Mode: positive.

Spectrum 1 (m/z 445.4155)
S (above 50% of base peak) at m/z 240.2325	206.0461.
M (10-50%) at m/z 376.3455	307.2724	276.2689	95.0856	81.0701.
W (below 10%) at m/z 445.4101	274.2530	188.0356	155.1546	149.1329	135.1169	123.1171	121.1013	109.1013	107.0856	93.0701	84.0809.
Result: Best ion formula, uncertain: C29H53N2O+. Retention time: 495 s.
Fragment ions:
376.3455 = C24H44N2O+•
276.2689 = C19H34N+
274.2530 = C19H32N+
240.2325 = C15H30NO+
149.1329 = C11H17+
135.1169 = C10H15+
121.1013 = C9H13+
109.1013 = C8H13+
107.0856 = C8H11+
95.0856 = C7H11+
84.0809 = C5H10N+
81.0701 = C6H9+

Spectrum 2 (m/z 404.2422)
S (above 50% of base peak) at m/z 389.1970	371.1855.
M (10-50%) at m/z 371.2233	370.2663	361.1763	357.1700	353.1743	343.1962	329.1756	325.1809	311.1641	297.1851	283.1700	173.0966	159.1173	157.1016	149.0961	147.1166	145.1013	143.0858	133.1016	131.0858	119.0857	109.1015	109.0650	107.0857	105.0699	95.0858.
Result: By mass alone: 159.1173 C12H15+, 157.1016 C12H13+, 149.0961 C10H13O+, 147.1166 C11H15+, 145.1013 C11H13+, 143.0858 C11H11+, 133.1016 C10H13+, 131.0858 C10H11+, 119.0857 C9H11+, 109.1015 C8H13+, 109.0650 C7H9O+, 107.0857 C8H11+, 105.0699 C8H9+, 95.0858 C7H11+. Retention time: 499 s.

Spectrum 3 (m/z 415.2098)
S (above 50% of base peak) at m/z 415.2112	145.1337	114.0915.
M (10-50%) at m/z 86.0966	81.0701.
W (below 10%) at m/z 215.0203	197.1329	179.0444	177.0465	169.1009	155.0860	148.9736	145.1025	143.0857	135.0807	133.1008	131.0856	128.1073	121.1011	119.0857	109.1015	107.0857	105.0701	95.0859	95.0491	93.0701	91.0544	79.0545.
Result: By mass alone: 145.1337 C7H17N2O+, 128.1073 C7H14NO+, 114.0915 C6H12NO+, 109.1015 C8H13+, 107.0857 C8H11+, 86.0966 C5H12N+, 81.0701 C6H9+, 79.0545 C6H7+. Retention time: 496 s.

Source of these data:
Source given for the study: Ocean Environmental Samples
Mass spectrometer: Q Exactive
Method: Q Exactive
Dataset: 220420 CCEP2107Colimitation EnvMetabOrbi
